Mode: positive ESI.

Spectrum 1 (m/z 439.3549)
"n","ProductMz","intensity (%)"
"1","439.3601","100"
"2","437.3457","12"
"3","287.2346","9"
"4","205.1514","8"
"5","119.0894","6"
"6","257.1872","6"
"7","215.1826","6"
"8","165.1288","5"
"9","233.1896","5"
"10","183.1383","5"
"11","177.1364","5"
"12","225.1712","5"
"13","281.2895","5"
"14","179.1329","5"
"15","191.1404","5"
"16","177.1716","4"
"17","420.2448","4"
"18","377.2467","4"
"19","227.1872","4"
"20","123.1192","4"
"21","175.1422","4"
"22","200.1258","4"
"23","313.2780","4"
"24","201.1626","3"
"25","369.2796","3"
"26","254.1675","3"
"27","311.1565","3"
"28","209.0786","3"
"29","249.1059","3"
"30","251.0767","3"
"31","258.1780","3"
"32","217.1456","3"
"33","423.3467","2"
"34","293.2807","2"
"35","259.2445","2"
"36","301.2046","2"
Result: Composition C30H47O2+; not identified further. A better scan would help confirm this. RT = 499 s

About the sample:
Organism or sample type: Homo sapiens
MS platform: maXis
Preparation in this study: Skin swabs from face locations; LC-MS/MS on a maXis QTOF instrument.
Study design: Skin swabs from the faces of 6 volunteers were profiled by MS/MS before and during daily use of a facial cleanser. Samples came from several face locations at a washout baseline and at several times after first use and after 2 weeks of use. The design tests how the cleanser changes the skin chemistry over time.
Material: facial skin swab
Time: day 1, 24 hours after first use
Treatment: Colgate facial cleanser
Title: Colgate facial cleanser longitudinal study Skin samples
Keywords: Facial cleanser, skin, temporal
